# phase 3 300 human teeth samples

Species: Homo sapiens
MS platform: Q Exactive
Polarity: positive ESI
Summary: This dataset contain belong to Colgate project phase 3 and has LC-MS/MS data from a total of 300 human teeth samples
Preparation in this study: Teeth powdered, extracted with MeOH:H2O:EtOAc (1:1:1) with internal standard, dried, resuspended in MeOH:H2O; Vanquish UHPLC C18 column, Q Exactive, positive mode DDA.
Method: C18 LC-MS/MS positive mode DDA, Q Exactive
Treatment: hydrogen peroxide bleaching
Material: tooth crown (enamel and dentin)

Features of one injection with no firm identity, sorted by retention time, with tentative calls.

{"spectrum": "F1", "charge_state": "1+", "rt_sec": 100, "precursor": 173.1078, "mz": [80.0497, 91.0543, 95.0855, 97.0651, 109.0767, 111.0808, 114.0914, 117.0699, 118.0649, 125.0022, 130.0653, 144.0815, 147.0926, 158.0965], "rel_int": [62, 26, 19, 100, 18, 22, 19, 35, 19, 19, 39, 46, 39, 46], "ion": ["C5H6N+", "C7H7+", "C7H11+", "", "C6H9N2+", "", "", "C9H9+", "C8H8N+", "", "C9H8N+", "C10H10N+", "C9H11N2+", ""]}
-> The ion is C11H13N2+.

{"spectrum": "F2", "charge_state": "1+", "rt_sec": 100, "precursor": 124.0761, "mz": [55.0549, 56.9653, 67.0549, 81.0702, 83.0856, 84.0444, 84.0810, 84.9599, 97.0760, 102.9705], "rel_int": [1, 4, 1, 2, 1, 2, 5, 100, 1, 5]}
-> Ion formula probably C7H10NO+. This scan alone may not settle the call. Some main peaks are unassigned, so the spectrum may be mixed.

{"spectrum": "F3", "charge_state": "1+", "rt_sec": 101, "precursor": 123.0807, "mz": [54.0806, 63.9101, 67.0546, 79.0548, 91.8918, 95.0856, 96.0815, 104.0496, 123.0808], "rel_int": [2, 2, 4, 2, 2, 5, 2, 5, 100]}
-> The ion is C8H11O+. This scan alone may not settle the call.

{"spectrum": "F4", "charge_state": "1+", "rt_sec": 101, "precursor": 262.1657, "mz": [70.0655, 101.0599, 109.0650, 115.0871, 120.0811, 123.0807, 130.0657, 132.0815, 169.0863, 188.0713, 205.0970, 216.1133, 244.1456, 245.1286], "rel_int": [23, 59, 36, 25, 22, 17, 15, 27, 100, 84, 13, 12, 14, 12], "ion": ["", "C5H9O2+", "C7H9O+", "", "", "C8H11O+", "", "", "C9H13O3+", "", "", "", "", ""]}
-> Ion formula probably C12H24NO5+.

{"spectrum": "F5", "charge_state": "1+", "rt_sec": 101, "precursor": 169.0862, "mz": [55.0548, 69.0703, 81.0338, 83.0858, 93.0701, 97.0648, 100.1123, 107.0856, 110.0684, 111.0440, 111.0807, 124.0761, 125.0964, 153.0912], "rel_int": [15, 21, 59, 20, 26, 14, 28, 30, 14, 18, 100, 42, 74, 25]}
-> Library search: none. Formula: undetermined. Losses from the precursor: CO2 to 125.0964, C3H2O3 to 83.0858. By mass alone: 125.0964 C8H13O+, 124.0761 C7H10NO+, 111.0807 C7H11O+, 111.0440 C6H7O2+, 107.0856 C8H11+, 97.0648 C6H9O+, 93.0701 C7H9+, 83.0858 C6H11+, 81.0338 C5H5O+, 69.0703 C5H9+, 55.0548 C4H7+.

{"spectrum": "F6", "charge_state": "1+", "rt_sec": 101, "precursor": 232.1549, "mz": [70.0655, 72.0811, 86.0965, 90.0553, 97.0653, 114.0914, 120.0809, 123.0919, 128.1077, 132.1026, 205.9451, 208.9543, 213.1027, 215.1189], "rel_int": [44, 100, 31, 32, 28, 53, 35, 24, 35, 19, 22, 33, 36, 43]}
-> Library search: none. Ranked ion formulas (unconfirmed): C11H22NO4+ (66% of fragment height). Assuming C11H22NO4+: main product ions: 132.1026 C6H14NO2+, 128.1077 C7H14NO+, 120.0809 C8H10N+, 114.0914 C6H12NO+, 97.0653 C6H9O+, 90.0553 C3H8NO2+, 86.0965 C5H12N+, 72.0811 C4H10N+, 70.0655 C4H8N+. Losses from the precursor: C6H10O4 to 86.0965.

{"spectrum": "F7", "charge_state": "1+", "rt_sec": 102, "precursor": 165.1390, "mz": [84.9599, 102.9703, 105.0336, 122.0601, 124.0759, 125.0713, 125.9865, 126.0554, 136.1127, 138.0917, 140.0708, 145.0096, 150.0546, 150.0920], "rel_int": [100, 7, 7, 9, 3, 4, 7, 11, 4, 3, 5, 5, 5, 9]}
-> The ion is C10H17N2+. This scan alone may not settle the call. Some main peaks are unassigned, so the spectrum may be mixed.

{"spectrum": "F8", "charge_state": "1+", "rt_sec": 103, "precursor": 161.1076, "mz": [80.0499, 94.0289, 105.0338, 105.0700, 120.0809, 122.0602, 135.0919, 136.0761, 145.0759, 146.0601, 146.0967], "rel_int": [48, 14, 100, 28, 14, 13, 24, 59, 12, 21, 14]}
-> Ion formula probably C10H13N2+. Some main peaks are unassigned, so the spectrum may be mixed.
